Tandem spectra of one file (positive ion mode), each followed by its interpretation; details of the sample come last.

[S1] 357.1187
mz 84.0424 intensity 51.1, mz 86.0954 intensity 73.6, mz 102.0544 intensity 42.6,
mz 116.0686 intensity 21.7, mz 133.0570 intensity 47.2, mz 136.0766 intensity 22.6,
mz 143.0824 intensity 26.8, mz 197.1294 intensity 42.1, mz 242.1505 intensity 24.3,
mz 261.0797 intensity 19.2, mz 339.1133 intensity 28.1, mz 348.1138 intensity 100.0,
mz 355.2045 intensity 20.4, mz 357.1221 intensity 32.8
Low-mass fragments fit 102.0544 C4H8NO2+, 86.0954 C5H12N+. Retention 1.2 min.

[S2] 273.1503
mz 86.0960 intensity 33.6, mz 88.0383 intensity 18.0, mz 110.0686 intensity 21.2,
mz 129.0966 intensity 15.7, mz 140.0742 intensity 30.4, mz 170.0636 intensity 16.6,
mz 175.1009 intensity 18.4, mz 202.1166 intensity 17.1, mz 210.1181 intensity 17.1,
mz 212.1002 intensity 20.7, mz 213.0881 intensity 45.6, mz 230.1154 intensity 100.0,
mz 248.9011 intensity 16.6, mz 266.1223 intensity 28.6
Low-mass fragments fit 88.0383 C3H6NO2+. Retention 1.0 min.

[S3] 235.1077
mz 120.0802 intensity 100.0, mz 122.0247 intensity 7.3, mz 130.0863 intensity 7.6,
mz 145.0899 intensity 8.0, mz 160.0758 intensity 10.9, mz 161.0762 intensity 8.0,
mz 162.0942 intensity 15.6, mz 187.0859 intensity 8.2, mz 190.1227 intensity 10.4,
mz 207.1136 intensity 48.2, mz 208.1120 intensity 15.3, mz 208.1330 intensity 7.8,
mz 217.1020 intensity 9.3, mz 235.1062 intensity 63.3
C12H15N2O3+; most likely C12H14N2O3 as [M+H]+. No structure assigned. Retention 1.1 min.
Peaks:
  235.1062 C12H15N2O3+ precursor
  207.1136 C11H15N2O2+ (CO lost)
  187.0859 C11H11N2O+ (CH4O2 lost)
  160.0758 C10H10NO+ (C2H5NO2 lost)
  130.0863 C6H12NO2+ (C6H3NO lost)
  120.0802 C8H10N+ (C4H5NO3 lost)
Chance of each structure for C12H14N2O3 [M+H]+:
  CYCLO(-PHE-SER), O=C1NC(Cc2ccccc2)C(=O)NC1CO: 19%
  other: 81%

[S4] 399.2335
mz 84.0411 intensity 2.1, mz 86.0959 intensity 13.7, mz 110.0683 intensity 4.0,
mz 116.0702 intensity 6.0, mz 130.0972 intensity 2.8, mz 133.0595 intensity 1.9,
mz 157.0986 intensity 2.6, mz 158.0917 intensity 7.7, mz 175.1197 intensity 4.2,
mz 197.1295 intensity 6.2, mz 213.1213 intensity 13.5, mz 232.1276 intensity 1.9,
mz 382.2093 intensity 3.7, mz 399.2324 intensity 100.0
Likely Pyroglutamylisoleucylarginine, CCC(C)C(NC(=O)C1CCC(=O)N1)C(=O)NC(CCCN=C(N)N)C(=O)O or a close isomer (C17H30N6O5, [M+H]+). Retention 1.0 min.
Peaks:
  399.2324 C17H31N6O5+ precursor
  382.2093 C17H28N5O5+ (NH3 lost)
  232.1276 C9H18N3O4+ (C8H13N3O lost)
  158.0917 C6H12N3O2+
  133.0595 C4H9N2O3+
  130.0972 C5H12N3O+
  116.0702 C5H10NO2+
  86.0959 C5H12N+
Chance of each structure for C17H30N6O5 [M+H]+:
  CC(C)CC(NC(=O)C1CCC(=O)N1)C(=O)NC(CCCN=C(N)N)C(=O)O: 13%
  Pyroglutamylisoleucylarginine, CCC(C)C(NC(=O)C1CCC(=O)N1)C(=O)NC(CCCN=C(N)N)C(=O)O: 5%
  other: 82%

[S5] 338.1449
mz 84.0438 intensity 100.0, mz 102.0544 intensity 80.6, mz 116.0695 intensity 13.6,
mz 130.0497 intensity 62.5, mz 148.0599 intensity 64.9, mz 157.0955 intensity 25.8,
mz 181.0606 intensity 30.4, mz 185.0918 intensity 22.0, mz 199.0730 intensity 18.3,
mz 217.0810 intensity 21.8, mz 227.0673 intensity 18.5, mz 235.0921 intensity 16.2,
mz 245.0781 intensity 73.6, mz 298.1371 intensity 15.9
Low-mass fragments fit 130.0497 C5H8NO3+, 116.0695 C5H10NO2+, 102.0544 C4H8NO2+, 84.0438 C4H6NO+. Retention 1.2 min.

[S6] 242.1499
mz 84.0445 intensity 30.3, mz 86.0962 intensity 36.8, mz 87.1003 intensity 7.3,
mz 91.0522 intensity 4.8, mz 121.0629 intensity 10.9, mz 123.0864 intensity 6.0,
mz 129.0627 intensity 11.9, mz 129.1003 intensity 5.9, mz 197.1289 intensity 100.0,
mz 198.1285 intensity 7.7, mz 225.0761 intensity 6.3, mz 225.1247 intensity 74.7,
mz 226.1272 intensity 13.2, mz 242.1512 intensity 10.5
C11H20N3O3+; most likely C11H19N3O3 as [M+H]+. No structure assigned. A better scan would help confirm this. Retention 1.1 min.
Peaks:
  242.1512 C11H20N3O3+ precursor
  197.1289 C10H17N2O2+ (CH3NO lost)
  121.0629 C6H7N3+•
  86.0962 C5H12N+ (C6H8N2O3 lost)
  84.0445 C4H6NO+ (C7H14N2O2 lost)

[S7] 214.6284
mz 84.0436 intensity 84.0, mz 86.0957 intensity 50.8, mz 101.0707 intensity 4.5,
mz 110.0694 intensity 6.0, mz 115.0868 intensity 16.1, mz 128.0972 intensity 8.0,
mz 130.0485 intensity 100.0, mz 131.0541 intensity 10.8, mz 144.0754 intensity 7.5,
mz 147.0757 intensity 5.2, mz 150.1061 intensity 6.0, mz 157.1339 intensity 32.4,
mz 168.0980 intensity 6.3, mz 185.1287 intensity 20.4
No confident match or formula. Retention 1.0 min.

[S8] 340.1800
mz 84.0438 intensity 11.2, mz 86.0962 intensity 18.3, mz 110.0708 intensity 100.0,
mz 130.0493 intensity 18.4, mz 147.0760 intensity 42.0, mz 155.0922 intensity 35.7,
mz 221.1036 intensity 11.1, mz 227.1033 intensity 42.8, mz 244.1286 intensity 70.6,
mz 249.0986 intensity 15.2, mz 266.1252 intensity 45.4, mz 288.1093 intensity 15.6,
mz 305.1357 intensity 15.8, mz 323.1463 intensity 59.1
Low-mass fragments fit 130.0493 C5H8NO3+, 86.0962 C5H12N+, 84.0438 C4H6NO+. Retention 0.9 min.

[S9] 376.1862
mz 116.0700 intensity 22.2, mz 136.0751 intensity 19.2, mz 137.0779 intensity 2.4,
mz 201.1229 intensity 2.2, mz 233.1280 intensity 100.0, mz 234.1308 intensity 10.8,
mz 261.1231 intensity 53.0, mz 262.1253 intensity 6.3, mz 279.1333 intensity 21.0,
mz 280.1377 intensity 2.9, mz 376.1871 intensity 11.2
Likely Pro-Tyr-Pro, O=C(NC(Cc1ccc(O)cc1)C(=O)N1CCCC1C(=O)O)C1CCCN1 or a close isomer (C19H25N3O5, [M+H]+). Retention 1.2 min.
Peaks:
  376.1871 C19H26N3O5+ precursor
  279.1333 C14H19N2O4+ (C5H7NO lost)
  261.1231 C14H17N2O3+ (C5H9NO2 lost)
  233.1280 C13H17N2O2+ (C6H9NO3 lost)
  136.0751 C8H10NO+
  116.0700 C5H10NO2+
Chance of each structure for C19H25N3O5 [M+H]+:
  Pro-Tyr-Pro, O=C(NC(Cc1ccc(O)cc1)C(=O)N1CCCC1C(=O)O)C1CCCN1: 74%
  other: 26%

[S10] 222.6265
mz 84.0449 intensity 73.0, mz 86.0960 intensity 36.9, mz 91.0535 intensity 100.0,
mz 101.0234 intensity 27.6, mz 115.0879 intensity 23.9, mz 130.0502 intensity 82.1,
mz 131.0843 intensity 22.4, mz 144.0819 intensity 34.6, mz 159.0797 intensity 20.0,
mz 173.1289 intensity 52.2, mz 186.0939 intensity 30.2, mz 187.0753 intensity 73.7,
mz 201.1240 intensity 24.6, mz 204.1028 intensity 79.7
Not annotated. Retention 0.9 min.

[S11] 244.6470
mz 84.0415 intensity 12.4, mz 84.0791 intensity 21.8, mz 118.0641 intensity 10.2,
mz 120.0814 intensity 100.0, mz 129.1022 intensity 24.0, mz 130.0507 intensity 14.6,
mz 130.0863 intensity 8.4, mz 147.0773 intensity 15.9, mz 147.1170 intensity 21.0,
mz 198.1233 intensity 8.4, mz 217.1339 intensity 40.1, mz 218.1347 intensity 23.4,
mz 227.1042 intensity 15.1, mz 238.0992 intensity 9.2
No annotation. Retention 1.0 min.

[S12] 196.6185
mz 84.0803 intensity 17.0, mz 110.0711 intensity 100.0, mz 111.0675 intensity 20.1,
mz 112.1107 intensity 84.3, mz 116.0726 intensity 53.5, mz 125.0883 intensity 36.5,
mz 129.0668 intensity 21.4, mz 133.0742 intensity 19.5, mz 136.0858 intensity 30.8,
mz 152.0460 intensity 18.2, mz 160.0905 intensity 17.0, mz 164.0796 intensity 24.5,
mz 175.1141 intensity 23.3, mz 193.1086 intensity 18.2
No annotation. Retention 1.1 min.

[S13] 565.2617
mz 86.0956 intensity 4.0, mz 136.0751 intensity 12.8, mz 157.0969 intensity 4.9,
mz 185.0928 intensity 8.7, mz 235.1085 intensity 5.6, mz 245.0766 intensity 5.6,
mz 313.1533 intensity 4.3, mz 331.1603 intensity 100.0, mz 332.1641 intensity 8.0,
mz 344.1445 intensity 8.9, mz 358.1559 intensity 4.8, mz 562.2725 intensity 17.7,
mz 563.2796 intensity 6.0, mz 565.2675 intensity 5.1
C25H37N6O9+; most likely C25H36N6O9 as [M+H]+. No structure assigned. Retention 1.1 min.
Peaks:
  344.1445 C14H22N3O7+
  331.1603 C13H23N4O6+
  313.1533 C18H21N2O3+
  235.1085 C12H15N2O3+
  185.0928 C8H13N2O3+
  157.0969 C7H13N2O2+
  136.0751 C8H10NO+
  86.0956 C5H12N+

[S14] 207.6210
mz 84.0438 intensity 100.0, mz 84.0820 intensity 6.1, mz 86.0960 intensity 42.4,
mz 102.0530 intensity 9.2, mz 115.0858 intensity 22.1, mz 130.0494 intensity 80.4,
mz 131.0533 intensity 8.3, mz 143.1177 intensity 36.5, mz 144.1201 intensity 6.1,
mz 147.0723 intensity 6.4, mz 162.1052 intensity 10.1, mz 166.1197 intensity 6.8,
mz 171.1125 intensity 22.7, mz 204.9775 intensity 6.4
No confident match or formula. Retention 1.1 min.

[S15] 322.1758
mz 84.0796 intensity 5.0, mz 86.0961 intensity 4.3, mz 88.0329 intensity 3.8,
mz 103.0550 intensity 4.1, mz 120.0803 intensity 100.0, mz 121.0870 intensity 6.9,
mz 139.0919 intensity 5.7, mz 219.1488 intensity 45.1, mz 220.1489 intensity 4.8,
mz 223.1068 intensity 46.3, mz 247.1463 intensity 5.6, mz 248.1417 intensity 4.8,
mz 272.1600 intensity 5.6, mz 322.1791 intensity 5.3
Likely Val-Phe-Gly, CC(C)C(N)C(=O)NC(Cc1ccccc1)C(=O)NCC(=O)O or a close isomer (C16H23N3O4, [M+H]+). Retention 1.2 min.
Peaks:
  272.1600 C12H22N3O4+ (C4H2 lost)
  223.1068 C11H15N2O3+ (C5H9NO lost)
  219.1488 C13H19N2O+ (C3H5NO3 lost)
  120.0803 C8H10N+
  103.0550 C8H7+
  86.0961 C5H12N+
  84.0796 C5H10N+
Chance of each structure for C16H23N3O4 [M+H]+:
  Val-Phe-Gly, CC(C)C(N)C(=O)NC(Cc1ccccc1)C(=O)NCC(=O)O: 76%
  other: 24%

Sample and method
Organism listed for the study: Homo sapiens
Instrument: maXis
This injection: material: culture supernatant; setting: aerobic; medium: tryptic soy broth; method: C18 reverse phase, positive ESI, maXis Impact HD; extract: SPE, 100% methanol elution; strain: Klebsiella oxytoca MIT 10-5242
Data set: HMP cultures full set
